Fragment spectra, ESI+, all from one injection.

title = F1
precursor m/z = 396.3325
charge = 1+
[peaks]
57.0704[0.208] (C4H9+),71.0858[0.270] (C5H11+),80.9479[0.053],85.1014[0.237] (C6H13+),89.0598[1.000] (C4H9O2+),90.0630[0.057],
90.9769[0.052],91.8879[0.045],97.9627[0.046],133.0863[0.472] (C6H13O3+),177.1123[0.090] (C8H17O4+),183.9984[0.049],
189.7714[0.052],194.1936[0.047],195.1231[0.054] (C8H19O5+),197.0196[0.053],239.1490[0.154] (C10H23O6+),350.0217[0.062],
379.3061[0.183] (C20H43O6+ (loss of NH3))
ID: Tentatively 2-[2-[2-[2-(2-decoxyethoxy)ethoxy]ethoxy]ethoxy]ethanol, CCCCCCCCCCOCCOCCOCCOCCOCCO or a related isomer (C20H42O6, [M+NH4]+). Likely class: Organooxygen compounds. RT 323 s.
Possible structures for C20H42O6 [M+NH4]+ (probability): 2-[2-[2-[2-(2-decoxyethoxy)ethoxy]ethoxy]ethoxy]ethanol, CCCCCCCCCCOCCOCCOCCOCCOCCO (0.51); CCCCC(C)CCCCOCCOCCOCCOCCOCCO (0.06); CCCCCCC(C)CCOCCOCCOCCOCCOCCO (0.05); CC(C)CCCCCCCOCCOCCOCCOCCOCCO (0.04); CCCCCC(C)CCCOCCOCCOCCOCCOCCO (0.04); not listed (0.30)

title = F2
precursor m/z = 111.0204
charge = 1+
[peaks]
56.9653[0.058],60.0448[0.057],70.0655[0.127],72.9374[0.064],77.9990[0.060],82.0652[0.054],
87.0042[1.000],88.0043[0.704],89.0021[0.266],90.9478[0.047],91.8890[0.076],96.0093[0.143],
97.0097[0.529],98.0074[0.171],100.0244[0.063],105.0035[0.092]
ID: No annotation. RT 324 s.

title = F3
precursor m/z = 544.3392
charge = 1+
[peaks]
67.0546[0.046] (C5H7+),86.0965[0.215] (C5H12N+),89.0598[0.041],90.9770[0.068],104.1071[1.000] (C5H14NO+),105.1105[0.052],
118.0842[0.042],146.9823[0.168] (C2H5NaO4P+),185.1195[0.041],205.1971[0.047],209.9980[0.049],316.2890[0.051],
339.2891[0.047] (C21H39O3+),341.2069[0.094],485.2649[0.182] (C23H43NaO7P+ (loss of C3H9N)),524.4414[0.046]
ID: Tentatively the lipid LPC 18:1 (C26H52NO7P, [M+Na]+). RT 324 s.

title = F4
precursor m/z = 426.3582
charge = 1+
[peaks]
60.0812[0.100] (C3H10N+),85.0285[1.000] (C4H5O2+),90.9767[0.043],426.3580[0.385] (precursor)
ID: Ion formula C25H48NO4+; adduct and structure open. Likely class: Fatty Acyls. A better scan would help confirm this. RT 326 s.

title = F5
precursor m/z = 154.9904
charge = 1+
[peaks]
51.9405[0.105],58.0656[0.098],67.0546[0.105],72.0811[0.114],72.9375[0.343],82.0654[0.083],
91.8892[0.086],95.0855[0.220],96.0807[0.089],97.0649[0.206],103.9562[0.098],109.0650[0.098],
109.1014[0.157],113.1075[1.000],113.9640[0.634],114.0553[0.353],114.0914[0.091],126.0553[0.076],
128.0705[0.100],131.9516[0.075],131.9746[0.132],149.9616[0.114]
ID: Likely iron adduct ion: FeC4H7N2O+. A better scan would help confirm this. RT 326 s.

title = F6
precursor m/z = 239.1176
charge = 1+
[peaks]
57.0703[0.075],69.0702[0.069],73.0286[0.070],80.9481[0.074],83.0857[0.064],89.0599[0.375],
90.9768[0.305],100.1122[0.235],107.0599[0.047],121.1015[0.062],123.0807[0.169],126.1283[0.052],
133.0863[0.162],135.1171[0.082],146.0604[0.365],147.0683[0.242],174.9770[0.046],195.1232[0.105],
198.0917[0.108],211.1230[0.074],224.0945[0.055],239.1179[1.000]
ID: Best ion formula, uncertain: C15H15N2O+. The call may need more than this one scan. RT 327 s.

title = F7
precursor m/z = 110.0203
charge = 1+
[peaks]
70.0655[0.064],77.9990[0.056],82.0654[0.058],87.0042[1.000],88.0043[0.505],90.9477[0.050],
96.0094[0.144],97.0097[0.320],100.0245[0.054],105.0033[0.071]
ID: Likely magnesium adduct ion: MgC2H4N3O+. RT 328 s.

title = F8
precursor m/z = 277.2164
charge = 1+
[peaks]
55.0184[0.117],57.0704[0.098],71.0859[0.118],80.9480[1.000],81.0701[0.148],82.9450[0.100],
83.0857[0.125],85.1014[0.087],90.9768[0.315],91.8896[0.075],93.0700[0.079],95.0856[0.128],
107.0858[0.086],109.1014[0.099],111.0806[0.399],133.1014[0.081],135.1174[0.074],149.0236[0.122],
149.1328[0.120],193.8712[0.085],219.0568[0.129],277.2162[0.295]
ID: Ion formula C18H29O2+; adduct and structure open. A better scan would help confirm this. Much of the strong signal is not assigned to this ion. RT 329 s.

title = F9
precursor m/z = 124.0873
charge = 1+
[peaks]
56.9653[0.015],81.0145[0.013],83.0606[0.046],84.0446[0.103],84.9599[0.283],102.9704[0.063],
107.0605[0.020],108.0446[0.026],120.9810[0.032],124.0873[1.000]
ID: Best ion formula, uncertain: C6H10N3+. May be an in-source fragment. RT 330 s.

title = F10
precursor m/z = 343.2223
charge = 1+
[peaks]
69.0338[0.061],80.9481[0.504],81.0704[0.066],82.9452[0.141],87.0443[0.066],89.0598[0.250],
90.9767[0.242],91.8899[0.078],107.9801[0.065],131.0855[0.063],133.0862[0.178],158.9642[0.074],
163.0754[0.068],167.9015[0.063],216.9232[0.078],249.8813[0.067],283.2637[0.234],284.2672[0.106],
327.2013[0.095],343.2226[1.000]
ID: Low-mass fragments fit 133.0862 C6H13O3+, 131.0855 C10H11+, 89.0598 C4H9O2+, 87.0443 C4H7O2+, 81.0704 C6H9+, 69.0338 C4H5O+. Often a marker: 133.0862 (polyethylene glycol unit), 89.0598 (polyethylene glycol unit); isomers are possible. RT 330 s.

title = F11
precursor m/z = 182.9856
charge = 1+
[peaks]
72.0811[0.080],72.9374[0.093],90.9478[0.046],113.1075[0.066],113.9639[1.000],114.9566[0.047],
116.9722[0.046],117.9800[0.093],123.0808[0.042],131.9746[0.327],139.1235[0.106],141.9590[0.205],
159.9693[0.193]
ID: Likely inorganic or metal-containing ion. RT 332 s.

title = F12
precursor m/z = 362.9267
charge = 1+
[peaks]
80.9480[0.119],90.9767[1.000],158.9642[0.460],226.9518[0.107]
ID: Likely salt cluster ion: C5H5O10Na6+. RT 332 s.

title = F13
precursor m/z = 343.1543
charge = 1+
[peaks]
67.0546[0.055] (C5H7+),80.9480[0.276],89.0598[0.108],90.9767[0.139],91.0543[0.041] (C7H7+),105.0337[0.740] (C7H5O+),
133.0861[0.057],140.0686[0.041],163.0755[1.000] (C10H11O2+),164.0791[0.108],277.2166[0.052],283.2633[0.082]
ID: Tentatively Di(propylene glycol) dibenzoate, CC(COCC(C)OC(=O)c1ccccc1)OC(=O)c1ccccc1 (C20H22O5, [M+H]+). Likely class: Benzene and substituted derivatives. RT 335 s.
Possible structures for C20H22O5 [M+H]+ (probability): Di(propylene glycol) dibenzoate, CC(COCC(C)OC(=O)c1ccccc1)OC(=O)c1ccccc1 (0.58); 2-(2-benzoyloxypropoxy)propyl benzoate, CC(COC(=O)c1ccccc1)OCC(C)OC(=O)c1ccccc1 (0.11); 3-(3-benzoyloxypropoxy)propyl benzoate, O=C(OCCCOCCCOC(=O)c1ccccc1)c1ccccc1 (0.10); 2-(1-benzoyloxypropan-2-yloxy)propyl benzoate, CC(COC(=O)c1ccccc1)OC(C)COC(=O)c1ccccc1 (0.09); not listed (0.12)

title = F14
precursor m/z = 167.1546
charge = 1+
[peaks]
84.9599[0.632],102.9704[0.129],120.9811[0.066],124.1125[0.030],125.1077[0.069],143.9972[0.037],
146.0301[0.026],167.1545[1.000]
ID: Best ion formula, uncertain: C10H19N2+. The call may need more than this one scan. RT 336 s.

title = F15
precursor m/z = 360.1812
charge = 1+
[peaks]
105.0337[0.409] (C7H5O+),119.0858[0.122] (C9H11+),163.0755[1.000] (C10H11O2+),164.0793[0.115]
ID: Tentatively Di(propylene glycol) dibenzoate, CC(COCC(C)OC(=O)c1ccccc1)OC(=O)c1ccccc1 (C20H22O5, [M+NH4]+). Likely class: Benzene and substituted derivatives. RT 337 s.
Possible structures for C20H22O5 [M+NH4]+ (probability): Di(propylene glycol) dibenzoate, CC(COCC(C)OC(=O)c1ccccc1)OC(=O)c1ccccc1 (0.62); 2-(2-benzoyloxypropoxy)propyl benzoate, CC(COC(=O)c1ccccc1)OCC(C)OC(=O)c1ccccc1 (0.14); 2-(1-benzoyloxypropan-2-yloxy)propyl benzoate, CC(COC(=O)c1ccccc1)OC(C)COC(=O)c1ccccc1 (0.06); 3-(3-benzoyloxypropoxy)propyl benzoate, O=C(OCCCOCCCOC(=O)c1ccccc1)c1ccccc1 (0.04); not listed (0.14)

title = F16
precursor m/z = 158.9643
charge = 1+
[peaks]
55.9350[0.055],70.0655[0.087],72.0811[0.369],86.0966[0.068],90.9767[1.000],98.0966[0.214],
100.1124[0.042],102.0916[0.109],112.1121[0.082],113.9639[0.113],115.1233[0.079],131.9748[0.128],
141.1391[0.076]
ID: No annotation. RT 338 s.

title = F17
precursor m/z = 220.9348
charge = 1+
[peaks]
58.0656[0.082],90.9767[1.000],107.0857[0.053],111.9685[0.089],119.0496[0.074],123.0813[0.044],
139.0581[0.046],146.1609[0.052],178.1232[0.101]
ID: Likely inorganic or metal-containing ion. A better scan would help confirm this. RT 339 s.

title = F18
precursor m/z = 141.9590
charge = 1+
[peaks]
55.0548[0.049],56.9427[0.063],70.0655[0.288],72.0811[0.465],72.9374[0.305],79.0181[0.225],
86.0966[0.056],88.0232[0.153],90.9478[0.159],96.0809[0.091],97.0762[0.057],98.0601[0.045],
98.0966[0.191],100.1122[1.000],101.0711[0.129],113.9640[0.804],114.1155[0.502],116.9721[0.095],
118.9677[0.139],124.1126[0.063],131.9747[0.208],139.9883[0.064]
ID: Mass differences fit CO to 113.9640. RT 340 s.

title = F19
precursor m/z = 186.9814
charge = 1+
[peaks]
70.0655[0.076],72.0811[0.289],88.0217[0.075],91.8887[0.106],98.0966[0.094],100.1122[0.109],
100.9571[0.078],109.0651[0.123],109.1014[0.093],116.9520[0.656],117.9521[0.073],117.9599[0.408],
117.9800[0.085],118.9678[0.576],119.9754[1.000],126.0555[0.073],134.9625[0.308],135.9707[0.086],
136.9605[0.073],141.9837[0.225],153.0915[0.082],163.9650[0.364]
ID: Likely inorganic or metal-containing ion. RT 340 s.

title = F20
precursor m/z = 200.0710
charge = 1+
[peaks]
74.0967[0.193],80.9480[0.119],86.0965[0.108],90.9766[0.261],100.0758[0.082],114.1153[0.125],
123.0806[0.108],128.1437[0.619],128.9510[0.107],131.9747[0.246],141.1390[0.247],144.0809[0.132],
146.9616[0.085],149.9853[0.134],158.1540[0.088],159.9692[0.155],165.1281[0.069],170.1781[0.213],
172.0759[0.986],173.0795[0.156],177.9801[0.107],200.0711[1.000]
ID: Best ion formula, uncertain: C12H10NO2+. The call may need more than this one scan. Much of the strong signal is not assigned to this ion. RT 343 s.

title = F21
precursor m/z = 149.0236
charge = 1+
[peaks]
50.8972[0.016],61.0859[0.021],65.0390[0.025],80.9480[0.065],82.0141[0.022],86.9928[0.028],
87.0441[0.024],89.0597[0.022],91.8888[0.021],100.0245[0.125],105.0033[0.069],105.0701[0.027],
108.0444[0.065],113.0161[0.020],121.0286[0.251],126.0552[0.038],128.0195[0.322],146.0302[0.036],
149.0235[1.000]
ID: Ion formula C8H5O3+; adduct and structure open. A better scan would help confirm this. RT 344 s.

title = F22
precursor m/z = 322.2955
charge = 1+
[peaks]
53.9166[0.061],57.0704[0.479] (C4H9+),71.0858[0.420] (C5H11+),80.9480[0.086],83.0856[0.116] (C6H11+),85.1013[0.291] (C6H13+),
89.0597[1.000],90.9766[0.100],91.8901[0.076],93.8784[0.073],107.0704[0.187] (C4H11O3+),107.9669[0.184],
123.0346[0.068],128.9538[0.119],133.0864[0.149],149.0235[0.102],149.8354[0.068],151.0968[0.607] (C6H15O4+),
200.9220[0.079],305.2697[0.127] (C17H37O4+ (loss of NH3)),307.1573[0.081]
ID: Likely 2-[2-(2-undecoxyethoxy)ethoxy]ethanol, CCCCCCCCCCCOCCOCCOCCO or a close isomer (C17H36O4, [M+NH4]+). Likely class: Organooxygen compounds. RT 344 s.
Possible structures for C17H36O4 [M+NH4]+ (probability): 2-[2-(2-undecoxyethoxy)ethoxy]ethanol, CCCCCCCCCCCOCCOCCOCCO (0.70); not listed (0.30)

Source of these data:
Organism or sample type: Mus musculus
Instrument: Q Exactive
Material: feces
Treatment: mono-colonized with Parabacteroides merdae
Project: Mono-Colonized GF Reporter Mice
Keywords: Germ-free, Mouse
